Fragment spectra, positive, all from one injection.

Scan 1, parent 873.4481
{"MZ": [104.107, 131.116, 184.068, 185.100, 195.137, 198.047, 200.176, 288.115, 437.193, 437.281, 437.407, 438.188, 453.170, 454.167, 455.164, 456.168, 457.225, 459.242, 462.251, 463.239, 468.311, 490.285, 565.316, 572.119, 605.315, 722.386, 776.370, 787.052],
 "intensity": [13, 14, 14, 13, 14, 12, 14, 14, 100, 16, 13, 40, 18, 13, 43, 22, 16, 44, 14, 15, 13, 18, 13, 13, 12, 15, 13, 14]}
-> Fragments with one fitting formula: 104.107 C5H14NO+. Elutes at 6.2 min.

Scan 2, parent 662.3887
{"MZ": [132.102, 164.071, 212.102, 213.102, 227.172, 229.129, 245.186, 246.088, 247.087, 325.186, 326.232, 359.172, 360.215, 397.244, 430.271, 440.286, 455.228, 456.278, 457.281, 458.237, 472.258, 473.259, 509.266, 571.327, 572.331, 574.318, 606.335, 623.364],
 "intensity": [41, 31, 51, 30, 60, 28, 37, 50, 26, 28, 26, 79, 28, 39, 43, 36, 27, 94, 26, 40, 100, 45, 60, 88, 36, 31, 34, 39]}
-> Losses from the precursor: C3H9NO2 to 571.327. Elutes at 5.0 min.

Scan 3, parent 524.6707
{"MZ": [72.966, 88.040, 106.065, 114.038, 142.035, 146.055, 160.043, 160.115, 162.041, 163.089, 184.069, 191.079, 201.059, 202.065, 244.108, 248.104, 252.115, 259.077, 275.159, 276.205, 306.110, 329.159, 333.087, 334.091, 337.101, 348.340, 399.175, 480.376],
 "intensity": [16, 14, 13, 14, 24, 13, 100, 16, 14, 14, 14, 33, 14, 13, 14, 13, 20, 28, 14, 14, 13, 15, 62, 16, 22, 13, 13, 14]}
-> Fragments with one fitting formula: 106.065 C7H8N+, 88.040 C3H6NO2+. Elutes at 5.5 min.

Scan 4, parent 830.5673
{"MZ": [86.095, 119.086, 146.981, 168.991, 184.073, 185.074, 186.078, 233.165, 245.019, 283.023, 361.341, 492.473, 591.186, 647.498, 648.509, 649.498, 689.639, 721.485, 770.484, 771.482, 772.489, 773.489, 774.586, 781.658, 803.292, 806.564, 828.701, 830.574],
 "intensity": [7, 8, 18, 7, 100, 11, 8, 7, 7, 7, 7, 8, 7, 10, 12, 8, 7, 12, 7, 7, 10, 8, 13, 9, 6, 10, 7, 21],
 "assignment": ["", "C9H11+", "", "C3H6O6P+", "", "", "", "", "C9H10O6P+", "", "", "", "", "", "", "", "", "", "", "", "C44H71NO8P+ loss of C4H10", "", "", "", "", "", "", "C48H81NO8P+ precursor"]}
-> Best ion formula, uncertain: C48H81NO8P+. Class: Glycerophospholipids. Elutes at 9.5 min.

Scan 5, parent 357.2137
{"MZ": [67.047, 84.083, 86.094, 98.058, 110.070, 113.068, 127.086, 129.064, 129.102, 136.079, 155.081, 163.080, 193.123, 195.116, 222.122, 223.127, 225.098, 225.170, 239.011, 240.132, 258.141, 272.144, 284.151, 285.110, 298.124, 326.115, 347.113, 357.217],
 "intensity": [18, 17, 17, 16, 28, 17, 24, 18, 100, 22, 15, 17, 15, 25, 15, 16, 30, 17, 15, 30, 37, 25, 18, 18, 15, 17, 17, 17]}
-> Best ion formula, uncertain: C16H29N4O5+. The call may need more than this one scan. Elutes at 2.5 min.

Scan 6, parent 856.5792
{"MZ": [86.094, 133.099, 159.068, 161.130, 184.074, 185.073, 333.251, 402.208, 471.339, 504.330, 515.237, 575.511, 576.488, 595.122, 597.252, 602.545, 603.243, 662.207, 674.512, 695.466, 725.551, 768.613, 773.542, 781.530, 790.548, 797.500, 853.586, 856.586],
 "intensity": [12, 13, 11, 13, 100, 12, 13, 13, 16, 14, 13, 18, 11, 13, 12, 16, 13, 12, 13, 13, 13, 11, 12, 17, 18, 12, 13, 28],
 "assignment": ["", "", "C10H9NO+•", "", "", "", "", "", "", "", "C26H39NNaO6P+•", "", "", "", "", "", "", "", "", "", "", "", "", "", "", "", "", "C48H84NNaO8P+ precursor"]}
-> Best ion formula, uncertain: C48H84NNaO8P+. Another ion of the same compound would help confirm this. Elutes at 8.2 min.

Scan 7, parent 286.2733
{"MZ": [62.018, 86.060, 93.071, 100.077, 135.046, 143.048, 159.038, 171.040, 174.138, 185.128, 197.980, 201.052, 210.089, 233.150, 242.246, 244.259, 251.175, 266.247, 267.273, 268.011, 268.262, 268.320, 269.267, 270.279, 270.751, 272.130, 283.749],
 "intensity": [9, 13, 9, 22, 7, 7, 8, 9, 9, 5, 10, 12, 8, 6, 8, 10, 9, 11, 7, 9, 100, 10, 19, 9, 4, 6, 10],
 "assignment": ["", "C4H8NO+", "", "", "", "", "", "", "", "", "", "", "", "", "", "", "", "", "", "", "C17H34NO+ loss of H2O", "", "", "", "", "", ""]}
-> C17H36NO2+; most likely C17H35NO2 as [M+H]+. No structure assigned. Elutes at 6.0 min.

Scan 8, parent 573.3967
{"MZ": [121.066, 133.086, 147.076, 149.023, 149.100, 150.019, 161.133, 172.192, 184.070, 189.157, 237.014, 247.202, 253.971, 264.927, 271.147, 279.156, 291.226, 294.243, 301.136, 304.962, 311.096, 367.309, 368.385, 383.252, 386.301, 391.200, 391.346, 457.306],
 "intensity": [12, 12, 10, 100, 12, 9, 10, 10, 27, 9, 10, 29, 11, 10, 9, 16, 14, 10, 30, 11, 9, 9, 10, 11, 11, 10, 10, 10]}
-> Fragments with one fitting formula: 161.133 C12H17+, 121.066 C8H9O+. Elutes at 7.4 min.

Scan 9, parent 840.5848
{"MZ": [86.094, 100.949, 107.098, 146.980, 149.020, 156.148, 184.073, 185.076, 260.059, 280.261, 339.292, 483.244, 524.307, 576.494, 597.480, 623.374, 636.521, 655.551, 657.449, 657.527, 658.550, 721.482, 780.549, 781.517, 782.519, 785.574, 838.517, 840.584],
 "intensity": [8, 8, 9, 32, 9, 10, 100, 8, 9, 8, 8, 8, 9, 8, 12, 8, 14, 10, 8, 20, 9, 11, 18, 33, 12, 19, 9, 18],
 "assignment": ["", "", "", "", "C6H6NaO3+", "", "", "", "", "C16H35NNaO+", "", "", "", "", "", "", "", "", "", "C45H69O3+ loss of C3H15NNaO4P", "", "", "", "C45H75NaO7P+ loss of C3H9N", "", "", "", "C48H84NNaO7P+ precursor"]}
-> Best ion formula, uncertain: C48H84NNaO7P+. Another ion of the same compound would help confirm this. Elutes at 9.0 min.

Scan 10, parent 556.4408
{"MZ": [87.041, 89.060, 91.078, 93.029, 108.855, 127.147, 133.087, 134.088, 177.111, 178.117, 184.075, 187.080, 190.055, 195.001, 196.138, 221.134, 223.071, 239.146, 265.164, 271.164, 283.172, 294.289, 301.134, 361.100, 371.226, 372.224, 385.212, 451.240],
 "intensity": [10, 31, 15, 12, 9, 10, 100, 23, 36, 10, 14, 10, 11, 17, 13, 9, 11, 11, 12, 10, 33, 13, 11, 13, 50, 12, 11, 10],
 "assignment": ["", "C4H9O2+", "", "", "", "", "C6H13O3+", "", "C8H17O4+", "", "", "", "", "", "", "C17H17+", "", "", "C12H25O6+", "", "", "", "", "", "C16H35O9+ loss of C12H27N", "C15H34NO9+ loss of C13H28", "", ""]}
-> C28H62NO9+; most likely C28H58O9 as [M+NH4]+. No structure assigned. Class: Organooxygen compounds. Elutes at 7.4 min.
Structure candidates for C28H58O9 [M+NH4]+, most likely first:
Octaethylene glycol monododecyl ether, CCCCCCCCCCCCOCCOCCOCCOCCOCCOCCOCCOCCO, p=0.50
CCCCCCOCCOCCOCCOCCOCCOCCOCCOCCOCCCCCC, p=0.04
not listed, p=0.46

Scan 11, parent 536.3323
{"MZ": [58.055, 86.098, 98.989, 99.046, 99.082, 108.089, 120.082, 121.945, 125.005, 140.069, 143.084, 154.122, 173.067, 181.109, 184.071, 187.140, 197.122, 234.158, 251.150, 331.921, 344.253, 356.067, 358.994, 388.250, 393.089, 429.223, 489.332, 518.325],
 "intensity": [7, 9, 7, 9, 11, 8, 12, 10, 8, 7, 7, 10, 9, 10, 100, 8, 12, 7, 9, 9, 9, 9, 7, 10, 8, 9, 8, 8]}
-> Fragments with one fitting formula: 120.082 C8H10N+. Elutes at 5.5 min.

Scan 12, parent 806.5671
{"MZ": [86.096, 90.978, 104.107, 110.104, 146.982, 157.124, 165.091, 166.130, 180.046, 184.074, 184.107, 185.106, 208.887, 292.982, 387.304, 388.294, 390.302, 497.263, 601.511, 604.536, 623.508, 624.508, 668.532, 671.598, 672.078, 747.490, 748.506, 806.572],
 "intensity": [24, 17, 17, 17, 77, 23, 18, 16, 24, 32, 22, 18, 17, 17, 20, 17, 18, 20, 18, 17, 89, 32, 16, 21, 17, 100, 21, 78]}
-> Best ion formula, uncertain: C46H81NO8P+. Elutes at 12.4 min.

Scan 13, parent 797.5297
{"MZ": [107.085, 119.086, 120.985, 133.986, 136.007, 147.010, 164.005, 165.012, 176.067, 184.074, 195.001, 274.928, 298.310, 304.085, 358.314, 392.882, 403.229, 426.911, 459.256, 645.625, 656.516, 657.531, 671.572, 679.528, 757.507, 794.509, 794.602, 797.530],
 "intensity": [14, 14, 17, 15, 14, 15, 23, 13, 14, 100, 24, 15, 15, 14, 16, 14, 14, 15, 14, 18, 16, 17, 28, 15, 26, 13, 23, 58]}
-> Fragments with one fitting formula: 119.086 C9H11+, 107.085 C8H11+. Elutes at 11.2 min.

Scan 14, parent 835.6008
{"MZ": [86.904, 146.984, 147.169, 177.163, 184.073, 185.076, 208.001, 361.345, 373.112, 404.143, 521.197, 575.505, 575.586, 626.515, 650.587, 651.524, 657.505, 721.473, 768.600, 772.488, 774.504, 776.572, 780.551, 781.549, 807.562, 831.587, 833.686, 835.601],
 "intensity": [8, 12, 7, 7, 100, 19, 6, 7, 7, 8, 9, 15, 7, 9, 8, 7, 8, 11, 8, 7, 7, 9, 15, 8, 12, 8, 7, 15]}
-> Tentatively the lipid PC 40:6 (C48H84NO8P, [M+H]+). What was isolated is the M+1 isotope of that ion. Elutes at 9.1 min.

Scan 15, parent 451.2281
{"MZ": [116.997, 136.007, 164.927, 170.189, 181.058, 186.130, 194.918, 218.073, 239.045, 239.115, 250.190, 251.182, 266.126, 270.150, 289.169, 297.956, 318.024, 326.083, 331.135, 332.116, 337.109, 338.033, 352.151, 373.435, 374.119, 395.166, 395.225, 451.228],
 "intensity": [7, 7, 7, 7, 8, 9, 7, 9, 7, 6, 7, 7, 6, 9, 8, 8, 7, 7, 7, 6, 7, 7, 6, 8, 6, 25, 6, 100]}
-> Losses from the precursor: C4H8 to 395.166. Fragments with one fitting formula: 170.189 C11H24N+. Elutes at 5.3 min.

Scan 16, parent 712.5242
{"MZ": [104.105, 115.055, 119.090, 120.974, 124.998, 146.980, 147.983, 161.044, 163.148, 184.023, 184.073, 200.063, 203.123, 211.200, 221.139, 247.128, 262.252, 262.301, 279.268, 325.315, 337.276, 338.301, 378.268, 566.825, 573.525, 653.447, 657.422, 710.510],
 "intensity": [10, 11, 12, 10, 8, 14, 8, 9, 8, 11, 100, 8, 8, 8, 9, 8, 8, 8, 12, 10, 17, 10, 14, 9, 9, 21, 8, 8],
 "assignment": ["", "C9H7+", "", "", "", "", "", "", "C12H19+", "", "", "", "", "", "", "", "C18H32N+", "", "C19H35O+", "", "", "", "", "", "C38H69O3+ loss of C2H6NO4P", "", "", ""]}
-> Tentatively the lipid LPC 32:4 (C40H74NO7P, [M+H]+). Elutes at 9.9 min.

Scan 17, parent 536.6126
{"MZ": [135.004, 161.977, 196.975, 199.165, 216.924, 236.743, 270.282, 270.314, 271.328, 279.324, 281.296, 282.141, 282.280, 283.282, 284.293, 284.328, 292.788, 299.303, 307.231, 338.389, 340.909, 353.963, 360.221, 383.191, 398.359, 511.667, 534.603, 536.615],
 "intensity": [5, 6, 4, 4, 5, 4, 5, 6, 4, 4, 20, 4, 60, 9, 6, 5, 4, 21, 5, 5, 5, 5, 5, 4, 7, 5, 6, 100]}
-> Best ion formula, uncertain: C37H78N+. Some main peaks are unassigned, so the spectrum may be mixed. Elutes at 10.8 min.

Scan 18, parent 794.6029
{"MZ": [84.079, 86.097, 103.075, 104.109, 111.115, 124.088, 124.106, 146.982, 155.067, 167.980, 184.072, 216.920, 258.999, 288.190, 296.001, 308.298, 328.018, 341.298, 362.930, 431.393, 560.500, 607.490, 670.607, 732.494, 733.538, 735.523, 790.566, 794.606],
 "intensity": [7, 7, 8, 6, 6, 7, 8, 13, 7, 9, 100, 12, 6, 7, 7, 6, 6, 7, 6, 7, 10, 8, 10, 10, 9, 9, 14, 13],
 "assignment": ["", "C5H12N+", "C5H11O2+", "", "", "", "", "", "", "", "", "", "C9H8O7P+", "", "", "", "", "", "", "", "", "", "", "", "", "", "", ""]}
-> Likely the lipid PC O-38:5 (C46H84NO7P, [M+H]+). Elutes at 12.5 min.

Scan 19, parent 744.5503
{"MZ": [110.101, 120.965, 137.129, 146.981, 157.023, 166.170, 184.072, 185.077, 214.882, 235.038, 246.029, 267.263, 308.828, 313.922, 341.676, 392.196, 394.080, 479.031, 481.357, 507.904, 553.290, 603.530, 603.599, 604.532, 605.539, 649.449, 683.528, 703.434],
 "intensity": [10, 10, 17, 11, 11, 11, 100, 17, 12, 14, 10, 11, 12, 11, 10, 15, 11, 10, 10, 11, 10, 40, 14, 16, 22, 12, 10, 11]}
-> Best ion formula, uncertain: C41H79NO8P+. Elutes at 12.2 min.

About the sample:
Organism: Homo sapiens
Instrument: maXis
Preparation in this study: Sputum thawed, extracted with ethyl acetate/methanol or ethanol, diluted in methanol with ampicillin standard; UPLC Kinetex C18 column, 0.1% formic acid water/acetonitrile gradient, Bruker maXis impact qTOF.
Study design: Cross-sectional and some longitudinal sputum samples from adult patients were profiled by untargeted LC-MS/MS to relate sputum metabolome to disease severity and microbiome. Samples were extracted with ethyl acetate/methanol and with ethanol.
Material: sputum
Method: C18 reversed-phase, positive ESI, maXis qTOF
Project: Cross Sectional CF Sputum Samples
